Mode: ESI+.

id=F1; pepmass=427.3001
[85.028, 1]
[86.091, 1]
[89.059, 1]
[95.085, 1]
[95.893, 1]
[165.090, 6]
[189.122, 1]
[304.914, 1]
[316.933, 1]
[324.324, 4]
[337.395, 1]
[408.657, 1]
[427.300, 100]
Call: Small ions: 95.085 C7H11+, 89.059 C4H9O2+, 85.028 C4H5O2+. tR 5.5 min. Energy setting: 27.

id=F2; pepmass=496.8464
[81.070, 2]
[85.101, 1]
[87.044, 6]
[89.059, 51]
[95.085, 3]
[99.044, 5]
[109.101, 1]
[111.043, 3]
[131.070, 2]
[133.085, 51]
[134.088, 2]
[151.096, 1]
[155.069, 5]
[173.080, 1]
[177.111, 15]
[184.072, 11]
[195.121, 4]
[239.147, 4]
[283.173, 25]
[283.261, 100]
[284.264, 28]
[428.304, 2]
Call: Small ions: 89.059 C4H9O2+, 87.044 C4H7O2+. The spectrum may be mixed. tR 5.2 min. Energy setting: 27.

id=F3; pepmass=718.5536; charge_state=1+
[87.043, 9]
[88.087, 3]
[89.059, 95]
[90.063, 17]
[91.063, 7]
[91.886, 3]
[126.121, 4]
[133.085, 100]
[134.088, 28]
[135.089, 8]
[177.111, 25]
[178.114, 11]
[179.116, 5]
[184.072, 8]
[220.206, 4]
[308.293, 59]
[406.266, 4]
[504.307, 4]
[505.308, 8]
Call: Small ions: 89.059 C4H9O2+, 87.043 C4H7O2+. tR 4.9 min. Energy setting: 27.

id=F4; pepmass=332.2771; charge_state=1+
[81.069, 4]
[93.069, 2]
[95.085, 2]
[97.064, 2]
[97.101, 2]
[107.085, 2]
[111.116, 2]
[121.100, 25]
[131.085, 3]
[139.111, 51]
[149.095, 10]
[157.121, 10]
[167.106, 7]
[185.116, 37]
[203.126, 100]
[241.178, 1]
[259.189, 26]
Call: Likely Dibutyl sebacate, CCCCOC(=O)CCCCCCCCC(=O)OCCCC (C18H34O4, [M+NH4]+). (p = 0.76). tR 4.8 min. Energy setting: 27.
Candidates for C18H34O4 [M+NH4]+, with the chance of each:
76% Dibutyl sebacate, CCCCOC(=O)CCCCCCCCC(=O)OCCCC
3% 1-O-butyl 10-O-(2-methylpropyl) decanedioate, CCCCOC(=O)CCCCCCCCC(=O)OCC(C)C
21% something else
Fragment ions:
121.100 C9H13+
139.111 C9H15O+
149.095 C10H13O+
157.121 C9H17O2+
167.106 C10H15O2+
203.126 C10H19O4+
259.189 C14H27O4+ (loss of C4H11N)

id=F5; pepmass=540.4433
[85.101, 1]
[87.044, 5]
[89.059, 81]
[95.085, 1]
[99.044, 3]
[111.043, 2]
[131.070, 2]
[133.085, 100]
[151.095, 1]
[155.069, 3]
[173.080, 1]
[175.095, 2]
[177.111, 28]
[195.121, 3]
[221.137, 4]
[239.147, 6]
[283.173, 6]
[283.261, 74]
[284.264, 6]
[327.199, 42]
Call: Tentatively CCCCCCCCCCCCCCOCCOCCOCCOCCOCCOCCOCCO or a related isomer (C28H58O8, [M+NH4]+). (p = 0.57) The spectrum may be mixed. tR 5.1 min. Energy setting: 27.
Candidates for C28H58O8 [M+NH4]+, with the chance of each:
57% CCCCCCCCCCCCCCOCCOCCOCCOCCOCCOCCOCCO
43% something else
Fragment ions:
87.044 C4H7O2+
239.147 C10H23O6+
283.173 C12H27O7+
283.261 C18H35O2+
327.199 C14H31O8+

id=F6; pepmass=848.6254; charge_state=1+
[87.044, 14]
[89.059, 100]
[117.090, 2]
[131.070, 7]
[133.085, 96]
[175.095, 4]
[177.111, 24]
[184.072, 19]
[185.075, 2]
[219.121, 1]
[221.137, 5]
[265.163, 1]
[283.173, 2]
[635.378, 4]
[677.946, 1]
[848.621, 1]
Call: Best ion formula, uncertain: C42H90NO15+. (p = 0.58). tR 4.6 min. Energy setting: 27.
Candidates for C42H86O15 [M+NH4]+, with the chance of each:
46% CCCCCCCCCCCCCCOCCOCCOCCOCCOCCOCCOCCOCCOCCOCCOCCOCCOCCOCCO
54% something else
Fragment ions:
87.044 C4H7O2+
89.059 C4H9O2+
131.070 C6H11O3+
133.085 C6H13O3+
175.095 C8H15O4+
177.111 C8H17O4+
184.072 C9H12O4+•
221.137 C10H21O5+
635.378 C28H59O15+
848.621 C42H90NO15+ (precursor)

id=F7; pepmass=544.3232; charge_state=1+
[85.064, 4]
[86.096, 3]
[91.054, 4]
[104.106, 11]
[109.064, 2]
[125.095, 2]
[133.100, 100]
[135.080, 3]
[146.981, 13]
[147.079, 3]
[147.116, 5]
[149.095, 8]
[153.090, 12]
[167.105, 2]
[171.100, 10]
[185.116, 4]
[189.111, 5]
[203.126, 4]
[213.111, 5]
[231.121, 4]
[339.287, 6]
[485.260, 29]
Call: Likely formula C31H42O7 ([M+NH4]+, ion C31H46NO7+). (p = 0.90) The spectrum may be mixed. tR 4.5 min. Energy setting: 27.
Fragment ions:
91.054 C7H7+
133.100 C10H13+
147.116 C11H15+
149.095 C10H13O+
153.090 C9H13O2+
171.100 C9H15O3+
185.116 C10H17O3+
189.111 C9H17O4+
203.126 C10H19O4+
213.111 C11H17O4+
339.287 C21H39O3+

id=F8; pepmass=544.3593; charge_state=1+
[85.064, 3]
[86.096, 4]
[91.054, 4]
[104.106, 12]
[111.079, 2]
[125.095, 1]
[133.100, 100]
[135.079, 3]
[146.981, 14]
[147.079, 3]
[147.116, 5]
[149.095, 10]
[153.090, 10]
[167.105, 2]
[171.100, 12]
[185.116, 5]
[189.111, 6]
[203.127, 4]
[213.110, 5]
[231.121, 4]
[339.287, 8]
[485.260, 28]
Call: Ranked ion formulas (unconfirmed): C27H50N3O8+ 0.17. Small ions: 133.100 C10H13+, 104.106 C5H14NO+. The spectrum may be mixed. tR 4.5 min. Energy setting: 27.

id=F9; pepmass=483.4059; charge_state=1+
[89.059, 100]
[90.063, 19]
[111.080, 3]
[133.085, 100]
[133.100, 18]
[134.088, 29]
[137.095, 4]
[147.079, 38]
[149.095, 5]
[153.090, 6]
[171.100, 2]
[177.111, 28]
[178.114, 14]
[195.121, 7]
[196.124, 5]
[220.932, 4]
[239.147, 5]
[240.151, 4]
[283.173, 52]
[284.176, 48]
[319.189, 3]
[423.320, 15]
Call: Likely formula C25H52O7 ([M+NH4]+, ion C25H56NO7+). Likely class: Organooxygen compounds. The selected precursor is its M+1 isotope peak. (p = 0.79). tR 4.4 min. Energy setting: 27.

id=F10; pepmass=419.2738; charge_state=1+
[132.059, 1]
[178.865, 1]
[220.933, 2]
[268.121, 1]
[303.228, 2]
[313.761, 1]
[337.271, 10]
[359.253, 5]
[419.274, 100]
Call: Best ion formula, uncertain: C23H40NaO5+. A better scan would help confirm this. (p = 0.69). tR 5.5 min. Energy setting: 27.
Fragment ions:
303.228 C18H32NaO2+
359.253 C21H36NaO3+ (loss of C2H4O2)
419.274 C23H40NaO5+ (precursor)

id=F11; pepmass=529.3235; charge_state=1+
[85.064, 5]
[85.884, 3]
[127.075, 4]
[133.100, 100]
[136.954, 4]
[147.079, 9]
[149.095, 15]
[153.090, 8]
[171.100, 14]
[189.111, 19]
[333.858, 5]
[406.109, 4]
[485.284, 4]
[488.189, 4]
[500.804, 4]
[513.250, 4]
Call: Ranked ion formulas (unconfirmed): C24H49O12+ 0.32. Small ions: 133.100 C10H13+. tR 4.9 min. Energy setting: 27.

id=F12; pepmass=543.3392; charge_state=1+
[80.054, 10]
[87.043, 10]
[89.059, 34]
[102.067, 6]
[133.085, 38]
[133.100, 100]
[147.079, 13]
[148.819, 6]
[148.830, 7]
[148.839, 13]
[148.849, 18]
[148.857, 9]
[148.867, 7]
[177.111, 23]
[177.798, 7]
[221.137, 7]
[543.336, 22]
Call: Best ion formula, uncertain: C31H47N2O6+. Another ion of the same compound would help confirm this. (p = 0.54). tR 4.3 min. Energy setting: 27.
Fragment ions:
87.043 C4H7O2+
133.100 C10H13+
147.079 C10H11O+
543.336 C31H47N2O6+ (precursor)

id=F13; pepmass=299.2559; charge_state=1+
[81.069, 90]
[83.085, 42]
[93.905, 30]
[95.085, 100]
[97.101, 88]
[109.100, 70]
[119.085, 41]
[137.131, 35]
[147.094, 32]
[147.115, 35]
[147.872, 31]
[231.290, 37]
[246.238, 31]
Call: Likely formula C18H34O3 ([M+H]+, ion C18H35O3+). A better scan would help confirm this. (p = 0.89). tR 5.5 min. Energy setting: 27.
Fragment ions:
81.069 C6H9+
83.085 C6H11+
95.085 C7H11+
97.101 C7H13+
109.100 C8H13+
119.085 C9H11+
137.131 C10H17+
147.115 C11H15+

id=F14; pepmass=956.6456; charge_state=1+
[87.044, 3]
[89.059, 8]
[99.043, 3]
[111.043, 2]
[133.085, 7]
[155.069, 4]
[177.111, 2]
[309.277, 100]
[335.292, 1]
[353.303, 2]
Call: Best ion formula, uncertain: C48H94NO17+. (p = 0.66). tR 5.5 min. Energy setting: 27.
Fragment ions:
89.059 C4H9O2+
133.085 C6H13O3+
309.277 C20H37O2+

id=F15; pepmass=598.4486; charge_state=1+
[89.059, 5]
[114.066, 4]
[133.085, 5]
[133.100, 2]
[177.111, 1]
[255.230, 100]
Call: Likely CCCCCCCCCCCCCC(=O)OCCOCCOCCOCCOCCOCCOCCOCCO or a close isomer (C30H60O10, [M+NH4]+). Likely class: Fatty Acyls. (p = 0.73). tR 4.2 min. Energy setting: 27.
Candidates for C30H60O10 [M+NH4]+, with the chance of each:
73% CCCCCCCCCCCCCC(=O)OCCOCCOCCOCCOCCOCCOCCOCCO
27% something else
Fragment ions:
89.059 C4H9O2+
133.085 C6H13O3+
255.230 C16H31O2+

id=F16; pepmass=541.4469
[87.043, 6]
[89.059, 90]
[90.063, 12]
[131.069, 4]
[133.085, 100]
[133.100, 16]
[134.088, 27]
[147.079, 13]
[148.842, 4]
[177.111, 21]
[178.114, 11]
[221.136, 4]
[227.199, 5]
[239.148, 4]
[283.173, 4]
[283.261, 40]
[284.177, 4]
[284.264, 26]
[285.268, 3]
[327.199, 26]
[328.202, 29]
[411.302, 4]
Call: Likely formula C28H58O8 ([M+NH4]+, ion C28H62NO8+). The selected precursor is its M+1 isotope peak. (p = 0.77). tR 5.2 min. Energy setting: 27.

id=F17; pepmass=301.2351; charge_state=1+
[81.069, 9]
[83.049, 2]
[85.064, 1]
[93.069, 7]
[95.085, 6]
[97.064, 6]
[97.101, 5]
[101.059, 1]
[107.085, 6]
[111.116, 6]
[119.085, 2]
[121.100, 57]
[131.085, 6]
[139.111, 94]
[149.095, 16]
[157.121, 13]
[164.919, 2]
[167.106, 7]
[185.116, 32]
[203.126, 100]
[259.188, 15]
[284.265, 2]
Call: Likely formula C17H32O4 ([M+H]+, ion C17H33O4+). Likely class: Fatty Acyls. (p = 0.82). tR 4.8 min. Energy setting: 27.
Candidates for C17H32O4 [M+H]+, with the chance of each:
23% 10-O-butyl 1-O-propyl decanedioate, CCCCOC(=O)CCCCCCCCC(=O)OCCC
3% 10-O-(2-methylpropyl) 1-O-propyl decanedioate, CCCOC(=O)CCCCCCCCC(=O)OCC(C)C
74% something else
Fragment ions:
81.069 C6H9+
93.069 C7H9+
95.085 C7H11+
97.064 C6H9O+
97.101 C7H13+
107.085 C8H11+
111.116 C8H15+
121.100 C9H13+
131.085 C10H11+
139.111 C9H15O+
149.095 C10H13O+
157.121 C9H17O2+
185.116 C10H17O3+
203.126 C10H19O4+ (loss of C7H14)
259.188 C14H27O4+ (loss of C3H6)

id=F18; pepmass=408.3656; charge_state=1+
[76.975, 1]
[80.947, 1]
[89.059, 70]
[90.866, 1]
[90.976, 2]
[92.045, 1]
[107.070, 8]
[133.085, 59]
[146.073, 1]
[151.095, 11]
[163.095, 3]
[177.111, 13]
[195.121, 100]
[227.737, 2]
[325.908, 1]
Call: Tentatively 2-[2-[2-(2-tetradecoxyethoxy)ethoxy]ethoxy]ethanol, CCCCCCCCCCCCCCOCCOCCOCCOCCO or a related isomer (C22H46O5, [M+NH4]+). Likely class: Organooxygen compounds. (p = 0.64). tR 5.5 min. Energy setting: 27.
Candidates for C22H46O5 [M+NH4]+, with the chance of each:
64% 2-[2-[2-(2-tetradecoxyethoxy)ethoxy]ethoxy]ethanol, CCCCCCCCCCCCCCOCCOCCOCCOCCO
36% something else
Fragment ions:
107.070 C4H11O3+
151.095 C6H15O4+
195.121 C8H19O5+

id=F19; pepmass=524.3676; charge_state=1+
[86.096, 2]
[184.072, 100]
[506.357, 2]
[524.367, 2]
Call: The ion is C26H55NO7P+. A better scan would help confirm this. (p = 0.97). tR 4.9 min. Energy setting: 27.
Fragment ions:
184.072 C5H15NO4P+
524.367 C26H55NO7P+ (precursor)

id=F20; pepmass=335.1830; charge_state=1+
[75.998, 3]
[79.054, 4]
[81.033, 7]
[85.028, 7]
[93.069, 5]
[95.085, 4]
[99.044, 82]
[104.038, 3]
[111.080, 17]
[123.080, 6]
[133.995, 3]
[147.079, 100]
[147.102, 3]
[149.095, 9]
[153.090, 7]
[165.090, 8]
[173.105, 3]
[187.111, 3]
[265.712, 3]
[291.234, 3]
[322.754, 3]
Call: Best ion formula, uncertain: C19H27O5+. (p = 0.52). tR 4.2 min. Energy setting: 27.
Fragment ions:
81.033 C5H5O+
85.028 C4H5O2+
93.069 C7H9+
99.044 C5H7O2+
111.080 C7H11O+
123.080 C8H11O+
147.079 C10H11O+
149.095 C10H13O+
153.090 C9H13O2+
165.090 C10H13O2+

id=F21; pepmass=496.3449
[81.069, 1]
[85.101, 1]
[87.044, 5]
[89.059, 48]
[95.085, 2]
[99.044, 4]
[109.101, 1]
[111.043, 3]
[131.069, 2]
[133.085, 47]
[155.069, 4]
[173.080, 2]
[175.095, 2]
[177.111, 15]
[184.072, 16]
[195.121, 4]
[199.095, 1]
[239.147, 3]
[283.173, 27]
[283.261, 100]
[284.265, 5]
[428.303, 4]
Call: Ranked ion formulas (unconfirmed): C24H50NO9+ 0.23. Small ions: 89.059 C4H9O2+, 87.044 C4H7O2+. The spectrum may be mixed. tR 5.2 min. Energy setting: 27.

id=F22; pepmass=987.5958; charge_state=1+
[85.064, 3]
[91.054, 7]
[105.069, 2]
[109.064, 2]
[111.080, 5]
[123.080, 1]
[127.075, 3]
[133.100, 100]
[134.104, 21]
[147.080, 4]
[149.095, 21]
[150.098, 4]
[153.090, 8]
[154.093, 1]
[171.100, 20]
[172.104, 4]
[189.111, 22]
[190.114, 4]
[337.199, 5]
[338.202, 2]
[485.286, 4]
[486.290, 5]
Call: Small ions: 133.100 C10H13+, 91.054 C7H7+. tR 4.6 min. Energy setting: 27.

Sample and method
Sample origin: Helicoverpa armigera
MS platform: Thermo Fusion Tribrid Orbitrap
Method: positive mode
Material: whole larvae
Time: late response (48 h)
Treatment: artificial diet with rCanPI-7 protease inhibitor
Medium: artificial diet
Run details: sample source: Late
Project: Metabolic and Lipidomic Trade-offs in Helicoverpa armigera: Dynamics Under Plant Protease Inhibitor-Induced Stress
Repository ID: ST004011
